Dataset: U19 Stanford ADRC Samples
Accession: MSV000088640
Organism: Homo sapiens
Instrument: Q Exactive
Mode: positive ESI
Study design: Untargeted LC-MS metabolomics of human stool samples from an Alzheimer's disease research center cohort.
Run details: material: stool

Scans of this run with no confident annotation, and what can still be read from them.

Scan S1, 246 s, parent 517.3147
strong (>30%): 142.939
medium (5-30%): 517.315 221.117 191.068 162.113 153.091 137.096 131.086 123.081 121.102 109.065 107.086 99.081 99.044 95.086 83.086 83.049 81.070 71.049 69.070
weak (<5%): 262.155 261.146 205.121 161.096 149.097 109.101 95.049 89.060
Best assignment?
Ion formula probably C28H46NaO7+. This ion alone may not settle the call. Some main peaks are unassigned, so the spectrum may be mixed.

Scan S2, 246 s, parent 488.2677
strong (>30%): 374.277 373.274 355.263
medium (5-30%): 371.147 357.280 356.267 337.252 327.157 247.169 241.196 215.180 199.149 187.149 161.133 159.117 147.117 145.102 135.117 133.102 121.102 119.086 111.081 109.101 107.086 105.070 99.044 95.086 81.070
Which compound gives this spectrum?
Small ions: 161.133 C12H17+, 159.117 C12H15+, 147.117 C11H15+, 145.102 C11H13+, 135.117 C10H15+, 133.102 C10H13+, 121.102 C9H13+, 119.086 C9H11+, 111.081 C7H11O+, 109.101 C8H13+, 107.086 C8H11+, 105.070 C8H9+, 99.044 C5H7O2+, 95.086 C7H11+, 81.070 C6H9+.

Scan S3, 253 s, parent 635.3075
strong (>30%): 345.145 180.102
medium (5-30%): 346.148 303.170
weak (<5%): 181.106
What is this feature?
Ion C34H43N4O8+, likely [M+H]+ of C34H42N4O8; structure open. Likely class: Tetrapyrroles and derivatives. Estimated probability 0.87.
Peak assignments: m/z 180.102 C10H14NO2+; m/z 303.170 C17H23N2O3+; m/z 345.145 C18H21N2O5+

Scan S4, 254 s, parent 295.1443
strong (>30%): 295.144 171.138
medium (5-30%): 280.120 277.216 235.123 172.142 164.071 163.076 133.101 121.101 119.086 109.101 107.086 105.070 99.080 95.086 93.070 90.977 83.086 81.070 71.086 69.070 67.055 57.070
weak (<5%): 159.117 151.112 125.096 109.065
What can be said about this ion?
Ion formula probably C18H19N2O2+. This spectrum alone may not be enough to confirm it.

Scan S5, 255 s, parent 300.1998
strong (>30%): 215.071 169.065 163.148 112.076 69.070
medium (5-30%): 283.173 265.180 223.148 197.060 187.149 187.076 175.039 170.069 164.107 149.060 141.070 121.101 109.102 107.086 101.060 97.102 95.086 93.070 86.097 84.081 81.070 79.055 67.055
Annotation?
Ion formula probably C16H30NO2S+. A better scan would help confirm this. Estimated probability 0.76.
Peak assignments: m/z 67.055 C5H7+; m/z 69.070 C5H9+; m/z 79.055 C6H7+; m/z 81.070 C6H9+; m/z 84.081 C5H10N+; m/z 86.097 C5H12N+; m/z 93.070 C7H9+; m/z 95.086 C7H11+; m/z 97.102 C7H13+; m/z 101.060 C5H9O2+; m/z 107.086 C8H11+; m/z 109.102 C8H13+; m/z 112.076 C6H10NO+; m/z 121.101 C9H13+; m/z 141.070 C11H9+; m/z 149.060 C9H9O2+; m/z 163.148 C12H19+; m/z 164.107 C10H14NO+; m/z 187.149 C14H19+; m/z 283.173 C16H27O2S+

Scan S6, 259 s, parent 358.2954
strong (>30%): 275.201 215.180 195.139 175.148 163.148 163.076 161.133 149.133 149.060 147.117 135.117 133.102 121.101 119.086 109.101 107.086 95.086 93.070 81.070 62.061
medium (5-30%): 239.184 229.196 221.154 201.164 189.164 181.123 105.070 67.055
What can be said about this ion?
Ion formula probably C20H40NO4+. A better scan would help confirm this. Estimated probability 0.80.
Peak assignments: m/z 62.061 C2H8NO+; m/z 67.055 C5H7+; m/z 81.070 C6H9+; m/z 93.070 C7H9+; m/z 95.086 C7H11+; m/z 105.070 C8H9+; m/z 107.086 C8H11+; m/z 109.101 C8H13+; m/z 119.086 C9H11+; m/z 121.101 C9H13+; m/z 133.102 C10H13+; m/z 135.117 C10H15+; m/z 147.117 C11H15+; m/z 149.060 C9H9O2+; m/z 149.133 C11H17+; m/z 161.133 C12H17+; m/z 163.076 C10H11O2+; m/z 163.148 C12H19+; m/z 175.148 C13H19+; m/z 181.123 C11H17O2+; m/z 189.164 C14H21+; m/z 195.139 C12H19O2+; m/z 229.196 C17H25+

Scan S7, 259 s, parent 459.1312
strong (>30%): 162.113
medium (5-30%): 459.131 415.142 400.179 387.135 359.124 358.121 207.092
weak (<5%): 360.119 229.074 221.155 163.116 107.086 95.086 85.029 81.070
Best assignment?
Tentatively Losartan carboxylic acid, CCCCc1nc(Cl)c(C(=O)O)n1Cc1ccc(-c2ccccc2-c2nn[nH]n2)cc1 (C22H21ClN6O2, [M+Na]+). Estimated probability 0.58.
Candidates for C22H21ClN6O2 [M+Na]+, with the chance of each: Losartan carboxylic acid, CCCCc1nc(Cl)c(C(=O)O)n1Cc1ccc(-c2ccccc2-c2nn[nH]n2)cc1, p=0.58; other, p=0.42
Peak assignments: m/z 95.086 C7H11+; m/z 387.135 C21H21ClN4Na+; m/z 415.142 C21H21ClN6Na+; m/z 459.131 precursor

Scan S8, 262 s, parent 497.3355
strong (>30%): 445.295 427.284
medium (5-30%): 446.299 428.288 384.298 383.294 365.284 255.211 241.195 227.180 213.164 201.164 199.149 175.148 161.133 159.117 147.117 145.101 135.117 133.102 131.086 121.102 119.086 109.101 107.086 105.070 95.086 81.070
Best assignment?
Small ions: 161.133 C12H17+, 159.117 C12H15+, 147.117 C11H15+, 145.101 C11H13+, 135.117 C10H15+, 133.102 C10H13+, 131.086 C10H11+, 121.102 C9H13+, 119.086 C9H11+, 109.101 C8H13+, 107.086 C8H11+, 105.070 C8H9+, 95.086 C7H11+, 81.070 C6H9+. Candidate ion formulas, none certain: C23H50N2O7P+ (score 0.50, explains 100%).

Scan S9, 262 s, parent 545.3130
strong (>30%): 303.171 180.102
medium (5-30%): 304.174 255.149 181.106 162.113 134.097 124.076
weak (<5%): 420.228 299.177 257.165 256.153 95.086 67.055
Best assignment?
Ion formula probably C32H41N4O4+. Estimated probability 0.72.
Peak assignments: m/z 124.076 C7H10NO+; m/z 134.097 C9H12N+; m/z 162.113 C7H16NO3+; m/z 180.102 C10H14NO2+; m/z 255.149 C16H19N2O+; m/z 257.165 C16H21N2O+; m/z 303.171 C17H23N2O3+

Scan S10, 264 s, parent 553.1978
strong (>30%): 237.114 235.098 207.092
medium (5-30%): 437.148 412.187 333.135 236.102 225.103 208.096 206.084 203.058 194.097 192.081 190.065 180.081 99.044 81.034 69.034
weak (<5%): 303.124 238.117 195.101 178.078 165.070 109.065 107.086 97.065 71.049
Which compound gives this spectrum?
Small ions: 99.044 C5H7O2+, 81.034 C5H5O+, 69.034 C4H5O+.

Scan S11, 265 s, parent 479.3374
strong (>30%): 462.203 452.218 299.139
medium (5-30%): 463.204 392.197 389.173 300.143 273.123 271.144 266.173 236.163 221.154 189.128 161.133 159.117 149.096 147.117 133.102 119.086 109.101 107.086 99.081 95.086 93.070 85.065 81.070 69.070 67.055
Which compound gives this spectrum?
Ion formula probably C28H47O6+. Some main peaks are unassigned, so the spectrum may be mixed.

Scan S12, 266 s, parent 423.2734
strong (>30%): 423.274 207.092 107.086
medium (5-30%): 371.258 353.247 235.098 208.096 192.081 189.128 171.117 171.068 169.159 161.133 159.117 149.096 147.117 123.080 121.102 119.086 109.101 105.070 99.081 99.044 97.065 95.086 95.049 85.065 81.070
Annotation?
Small ions: 171.117 C13H15+, 169.159 C11H21O+, 161.133 C12H17+, 159.117 C12H15+, 149.096 C10H13O+, 147.117 C11H15+, 123.080 C8H11O+, 121.102 C9H13+, 119.086 C9H11+, 109.101 C8H13+, 107.086 C8H11+, 105.070 C8H9+, 99.081 C6H11O+, 99.044 C5H7O2+, 97.065 C6H9O+, 95.086 C7H11+, 95.049 C6H7O+, 85.065 C5H9O+, 81.070 C6H9+.

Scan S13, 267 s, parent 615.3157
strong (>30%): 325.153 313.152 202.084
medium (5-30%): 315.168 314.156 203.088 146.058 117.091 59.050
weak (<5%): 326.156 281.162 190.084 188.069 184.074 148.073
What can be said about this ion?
Tentatively Urobilinogen, CCC1=C(C)C(Cc2[nH]c(Cc3[nH]c(CC4NC(=O)C(C)=C4CC)c(C)c3CCC(=O)O)c(CCC(=O)O)c2C)NC1=O (C33H44N4O6, [M+Na]+). Likely class: Tetrapyrroles and derivatives. Estimated probability 0.55.
Candidates for C33H44N4O6 [M+Na]+, with the chance of each: Urobilinogen, CCC1=C(C)C(Cc2[nH]c(Cc3[nH]c(CC4NC(=O)C(C)=C4CC)c(C)c3CCC(=O)O)c(CCC(=O)O)c2C)NC1=O, p=0.55; CCC1=C(C)C(Cc2[nH]c(Cc3[nH]c(CC4NC(=O)C(CC)=C4C)c(C)c3CCC(=O)O)c(CCC(=O)O)c2C)NC1=O, p=0.16; other, p=0.29
Peak assignments: m/z 59.050 C3H7O+; m/z 117.091 C6H13O2+; m/z 146.058 C7H9NNaO+; m/z 202.084 C10H13NNaO2+; m/z 281.162 C16H22N2NaO+; m/z 313.152 C16H22N2NaO3+; m/z 315.168 C16H24N2NaO3+; m/z 325.153 C17H22N2NaO3+

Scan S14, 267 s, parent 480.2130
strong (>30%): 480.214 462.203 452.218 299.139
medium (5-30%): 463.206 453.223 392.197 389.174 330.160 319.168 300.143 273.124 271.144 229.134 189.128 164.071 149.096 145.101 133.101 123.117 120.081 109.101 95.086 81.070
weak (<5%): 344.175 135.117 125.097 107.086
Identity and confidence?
Ion formula probably C26H30N3O6+. Estimated probability 0.78.
Candidates for C26H29N3O6 [M+H]+, with the chance of each: C=CC1=C(C)C(=Cc2[nH]c(Cc3[nH]c(C=O)c(C)c3CCC(=O)O)c(CCC(=O)O)c2C)NC1=O, p=0.05; C=CC1=C(C)C(=O)NC1=Cc1[nH]c(Cc2[nH]c(C=O)c(C)c2CCC(=O)O)c(CCC(=O)O)c1C, p=0.05; other, p=0.90
Peak assignments: m/z 81.070 C6H9+; m/z 95.086 C7H11+; m/z 107.086 C8H11+; m/z 109.101 C8H13+; m/z 120.081 C8H10N+; m/z 123.117 C9H15+; m/z 125.097 C8H13O+; m/z 133.101 C10H13+; m/z 135.117 C10H15+; m/z 145.101 C11H13+; m/z 149.096 C10H13O+; m/z 164.071 C9H10NO2+; m/z 189.128 C13H17O+; m/z 229.134 C14H17N2O+; m/z 271.144 C16H19N2O2+; m/z 273.124 C15H17N2O3+; m/z 299.139 C17H19N2O3+; m/z 330.160 C21H20N3O+; m/z 344.175 C22H22N3O+; m/z 392.197 C23H26N3O3+; m/z 452.218 C25H30N3O5+; m/z 462.203 C26H28N3O5+; m/z 480.214 precursor

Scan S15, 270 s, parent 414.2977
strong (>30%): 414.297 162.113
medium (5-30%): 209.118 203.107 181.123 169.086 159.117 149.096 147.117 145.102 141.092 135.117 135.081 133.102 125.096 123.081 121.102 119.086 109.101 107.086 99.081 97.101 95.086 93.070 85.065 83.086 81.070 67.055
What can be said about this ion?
[M+Na]+ of C24H41NO3; a weak lead is CC(CCC(N)=O)C1CCC2C3CCC4CC(O)CCC4(C)C3CC(O)C12C or something close to it. This ion alone may not settle the call. Estimated probability 0.51.
Peak assignments: m/z 67.055 C5H7+; m/z 81.070 C6H9+; m/z 83.086 C6H11+; m/z 85.065 C5H9O+; m/z 93.070 C7H9+; m/z 95.086 C7H11+; m/z 97.101 C7H13+; m/z 99.081 C6H11O+; m/z 107.086 C8H11+; m/z 109.101 C8H13+; m/z 119.086 C9H11+; m/z 121.102 C9H13+; m/z 123.081 C8H11O+; m/z 125.096 C8H13O+; m/z 133.102 C10H13+; m/z 135.081 C9H11O+; m/z 135.117 C10H15+; m/z 141.092 C8H13O2+; m/z 145.102 C11H13+; m/z 147.117 C11H15+; m/z 149.096 C10H13O+; m/z 159.117 C12H15+; m/z 162.113 C7H16NO3+; m/z 169.086 C9H13O3+; m/z 181.123 C11H17O2+; m/z 203.107 C13H15O2+; m/z 209.118 C12H17O3+; m/z 414.297 precursor

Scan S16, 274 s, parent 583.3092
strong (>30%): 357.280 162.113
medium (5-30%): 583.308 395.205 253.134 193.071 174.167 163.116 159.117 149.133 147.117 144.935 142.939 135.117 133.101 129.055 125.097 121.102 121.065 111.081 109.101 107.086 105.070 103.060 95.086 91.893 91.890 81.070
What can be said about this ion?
Small ions: 162.113 C7H16NO3+, 159.117 C12H15+, 149.133 C11H17+, 147.117 C11H15+, 135.117 C10H15+, 133.101 C10H13+, 129.055 C6H9O3+, 125.097 C8H13O+, 121.102 C9H13+, 121.065 C8H9O+, 111.081 C7H11O+, 109.101 C8H13+, 107.086 C8H11+, 105.070 C8H9+, 95.086 C7H11+, 81.070 C6H9+.

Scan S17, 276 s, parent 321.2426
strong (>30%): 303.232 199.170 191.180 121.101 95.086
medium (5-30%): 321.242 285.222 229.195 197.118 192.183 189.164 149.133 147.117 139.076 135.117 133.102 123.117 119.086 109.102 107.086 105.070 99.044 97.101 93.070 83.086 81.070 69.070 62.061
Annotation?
Ion C20H33O3+, likely [M+H]+ of C20H32O3; structure open. Estimated probability 0.82.
Peak assignments: m/z 69.070 C5H9+; m/z 81.070 C6H9+; m/z 83.086 C6H11+; m/z 93.070 C7H9+; m/z 95.086 C7H11+; m/z 97.101 C7H13+; m/z 99.044 C5H7O2+; m/z 105.070 C8H9+; m/z 107.086 C8H11+; m/z 109.102 C8H13+; m/z 119.086 C9H11+; m/z 121.101 C9H13+; m/z 123.117 C9H15+; m/z 133.102 C10H13+; m/z 135.117 C10H15+; m/z 139.076 C8H11O2+; m/z 147.117 C11H15+; m/z 149.133 C11H17+; m/z 189.164 C14H21+; m/z 191.180 C14H23+; m/z 197.118 C11H17O3+; m/z 199.170 C12H23O2+; m/z 229.195 C17H25+; m/z 285.222 C20H29O+; m/z 303.232 C20H31O2+; m/z 321.242 precursor

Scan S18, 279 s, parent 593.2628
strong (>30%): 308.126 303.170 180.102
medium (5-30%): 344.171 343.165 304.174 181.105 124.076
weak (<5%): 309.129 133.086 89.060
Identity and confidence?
Ion formula probably C34H38N2NaO6+. A better scan would help confirm this. Estimated probability 0.85.
Candidates for C17H19NO3 [2M+Na]+, with the chance of each: hydromorphone, CN1CCC23c4c5ccc(O)c4OC2C(=O)CCC3C1C5, p=0.19; Norcodeine, COc1ccc2c3c1OC1C(O)C=CC4C(C2)NCCC341, p=0.15; OC1CC=C2CCCN3Cc4cc5c(cc4C1C23)OCO5, p=0.06; Galanthaminone, COc1ccc2c3c1OC1CC(=O)C=CC31CCN(C)C2, p=0.04; other, p=0.56
Peak assignments: m/z 124.076 C7H10NO+; m/z 180.102 C10H14NO2+; m/z 303.170 C17H23N2O3+; m/z 308.126 C17H19NNaO3+; m/z 343.165 C19H23N2O4+

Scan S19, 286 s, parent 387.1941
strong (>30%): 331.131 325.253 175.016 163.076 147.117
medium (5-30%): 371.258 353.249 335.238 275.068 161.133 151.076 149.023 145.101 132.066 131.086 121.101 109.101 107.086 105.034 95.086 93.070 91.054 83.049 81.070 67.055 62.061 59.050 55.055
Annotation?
Neutral losses: C4H8 to 331.131. Small ions: 161.133 C12H17+, 147.117 C11H15+, 145.101 C11H13+, 132.066 C5H10NO3+, 131.086 C10H11+, 121.101 C9H13+, 109.101 C8H13+, 107.086 C8H11+, 95.086 C7H11+, 93.070 C7H9+, 91.054 C7H7+, 83.049 C5H7O+, 81.070 C6H9+, 67.055 C5H7+, 62.061 C2H8NO+, 59.050 C3H7O+, 55.055 C4H7+.
